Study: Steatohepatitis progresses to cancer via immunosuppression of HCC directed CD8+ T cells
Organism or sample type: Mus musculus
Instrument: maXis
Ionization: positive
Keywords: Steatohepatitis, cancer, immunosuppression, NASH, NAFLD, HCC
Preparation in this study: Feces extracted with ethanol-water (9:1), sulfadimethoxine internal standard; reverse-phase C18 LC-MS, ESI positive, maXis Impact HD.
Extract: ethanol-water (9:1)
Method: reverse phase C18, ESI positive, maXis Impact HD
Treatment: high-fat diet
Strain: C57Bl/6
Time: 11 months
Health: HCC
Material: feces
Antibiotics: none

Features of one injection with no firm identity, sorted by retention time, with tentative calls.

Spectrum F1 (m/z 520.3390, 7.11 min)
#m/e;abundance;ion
104.1043;28;
122.0650;28;
184.0738;1000;C5H15NO4P+
185.0786;35;
337.2767;67;
517.3187;35;
517.3515;43;
518.3425;69;
518.3869;30;
520.3356;395;C26H51NO7P+ precursor
Result: Ion C26H51NO7P+, likely [M+H]+ of C26H50NO7P; structure open. A better scan would help confirm this.

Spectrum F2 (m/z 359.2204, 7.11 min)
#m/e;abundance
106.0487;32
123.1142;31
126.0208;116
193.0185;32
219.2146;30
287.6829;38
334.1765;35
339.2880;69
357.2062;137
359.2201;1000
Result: Ion formula probably C20H32NaO4+. A better scan would help confirm this.

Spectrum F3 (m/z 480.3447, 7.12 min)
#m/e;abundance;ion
86.0958;44;C5H12N+
104.1068;404;C5H14NO+
105.1103;17;
124.9989;76;C2H6O4P+
184.0734;284;C5H15NO4P+
185.0755;32;
337.2716;128;
338.2804;29;C17H41NO3P+
478.3289;175;
480.3437;1000;C24H51NO6P+ precursor
Result: Ion C24H51NO6P+, likely [M+H]+ of C24H50NO6P; structure open. Likely class: Glycerophospholipids.
